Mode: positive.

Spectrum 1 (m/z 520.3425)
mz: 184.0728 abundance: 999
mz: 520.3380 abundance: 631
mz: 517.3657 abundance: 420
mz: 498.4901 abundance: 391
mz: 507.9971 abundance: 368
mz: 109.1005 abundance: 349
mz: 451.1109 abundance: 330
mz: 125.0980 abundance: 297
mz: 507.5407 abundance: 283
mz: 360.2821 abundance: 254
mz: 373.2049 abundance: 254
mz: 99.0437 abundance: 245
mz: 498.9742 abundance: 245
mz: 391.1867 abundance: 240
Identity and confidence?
Tentative composition C26H51NO7P+. This scan alone may not settle the call. RT = 5.7 min

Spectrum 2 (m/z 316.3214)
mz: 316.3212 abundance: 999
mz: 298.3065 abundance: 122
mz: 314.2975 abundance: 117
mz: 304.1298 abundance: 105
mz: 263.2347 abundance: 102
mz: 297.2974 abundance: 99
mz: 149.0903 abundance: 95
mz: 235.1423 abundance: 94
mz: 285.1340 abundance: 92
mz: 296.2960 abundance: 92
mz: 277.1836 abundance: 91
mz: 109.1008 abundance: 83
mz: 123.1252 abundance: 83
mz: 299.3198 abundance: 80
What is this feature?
Tentative composition C19H42NO2+. This scan alone may not settle the call. RT = 5.7 min

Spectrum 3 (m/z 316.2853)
mz: 316.2845 abundance: 999 ion: C18H38NO3+ precursor
mz: 134.1178 abundance: 618 ion: C6H16NO2+
mz: 298.2743 abundance: 525 ion: C18H36NO2+
mz: 116.1075 abundance: 239 ion: C6H14NO+
mz: 299.2755 abundance: 121
mz: 98.0960 abundance: 102 ion: C6H12N+
mz: 297.2941 abundance: 76
mz: 241.2164 abundance: 60 ion: C15H29O2+
mz: 296.2965 abundance: 44
mz: 295.2085 abundance: 42
mz: 135.1247 abundance: 32
mz: 314.3046 abundance: 31
mz: 222.0936 abundance: 25
mz: 183.1743 abundance: 23
Best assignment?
Likely N,N-bis(2-hydroxypropyl)dodecanamide, CCCCCCCCCCCC(=O)N(CC(C)O)CC(C)O or a close isomer (C18H37NO3, [M+H]+). Likely class: Fatty Acyls. Confidence 0.73. RT = 5.8 min.
Ranked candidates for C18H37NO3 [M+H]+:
  N,N-bis(2-hydroxypropyl)dodecanamide, CCCCCCCCCCCC(=O)N(CC(C)O)CC(C)O: 73%
  other: 27%

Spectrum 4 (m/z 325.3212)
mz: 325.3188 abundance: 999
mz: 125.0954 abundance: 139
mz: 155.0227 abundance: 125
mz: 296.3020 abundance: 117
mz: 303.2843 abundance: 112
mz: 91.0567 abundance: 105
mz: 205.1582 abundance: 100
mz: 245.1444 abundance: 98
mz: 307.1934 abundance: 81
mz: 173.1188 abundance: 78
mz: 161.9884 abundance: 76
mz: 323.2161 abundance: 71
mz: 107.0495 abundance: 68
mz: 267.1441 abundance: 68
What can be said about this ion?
By mass alone: 107.0495 C7H7O+. RT = 5.8 min

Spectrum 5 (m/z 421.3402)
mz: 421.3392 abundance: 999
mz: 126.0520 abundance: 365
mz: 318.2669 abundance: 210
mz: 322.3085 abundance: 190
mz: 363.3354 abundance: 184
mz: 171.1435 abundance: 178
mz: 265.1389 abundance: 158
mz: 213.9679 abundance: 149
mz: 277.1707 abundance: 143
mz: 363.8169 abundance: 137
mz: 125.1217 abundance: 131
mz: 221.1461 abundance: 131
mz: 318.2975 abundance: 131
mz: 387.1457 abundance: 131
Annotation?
Tentative composition C23H46N2NaO3+. This scan alone may not settle the call. RT = 5.9 min

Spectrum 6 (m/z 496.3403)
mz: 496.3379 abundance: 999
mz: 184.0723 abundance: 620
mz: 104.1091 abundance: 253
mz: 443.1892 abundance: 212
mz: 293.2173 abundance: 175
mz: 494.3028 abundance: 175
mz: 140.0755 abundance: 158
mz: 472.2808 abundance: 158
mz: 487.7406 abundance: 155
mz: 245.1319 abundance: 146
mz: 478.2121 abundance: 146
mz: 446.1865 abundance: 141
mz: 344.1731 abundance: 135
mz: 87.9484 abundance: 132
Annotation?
Tentative composition C24H51NO7P+. This scan alone may not settle the call. Some main peaks are unassigned, so the spectrum may be mixed. RT = 5.9 min

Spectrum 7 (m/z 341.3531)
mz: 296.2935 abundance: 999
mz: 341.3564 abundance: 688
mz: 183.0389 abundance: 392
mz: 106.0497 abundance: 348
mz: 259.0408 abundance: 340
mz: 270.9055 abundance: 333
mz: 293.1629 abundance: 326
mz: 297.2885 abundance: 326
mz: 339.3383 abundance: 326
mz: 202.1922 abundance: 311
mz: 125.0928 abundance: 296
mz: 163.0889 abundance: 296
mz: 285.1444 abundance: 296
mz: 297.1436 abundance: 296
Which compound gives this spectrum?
Mass differences fit C2H7N to 296.2935. By mass alone: 106.0497 C3H8NO3+. RT = 6.0 min

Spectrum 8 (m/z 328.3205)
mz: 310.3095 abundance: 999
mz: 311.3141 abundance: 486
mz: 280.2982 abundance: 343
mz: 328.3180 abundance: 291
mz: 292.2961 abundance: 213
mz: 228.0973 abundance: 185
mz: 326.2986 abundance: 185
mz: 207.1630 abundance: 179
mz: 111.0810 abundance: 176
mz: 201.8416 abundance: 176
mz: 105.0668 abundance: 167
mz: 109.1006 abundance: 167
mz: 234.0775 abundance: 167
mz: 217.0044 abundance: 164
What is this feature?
Mass differences fit 2 H2O to 292.2961. By mass alone: 111.0810 C7H11O+, 109.1006 C8H13+. RT = 6.0 min

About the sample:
Organism: Homo sapiens
Mass spectrometer: maXis
Study design: Skin molecules were sampled by swabbing the hands of volunteers and their mobile phones to test whether traces of a person can be detected on objects. Runs cover several hand samples per volunteer plus one phone sample.
Material: hand skin swab
Method: C18 reverse phase, ESI positive, maXis
Extract: ethanol-water (1:1)
Clinical group: healthy
Project: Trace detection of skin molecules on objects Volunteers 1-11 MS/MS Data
Tags: proteomics
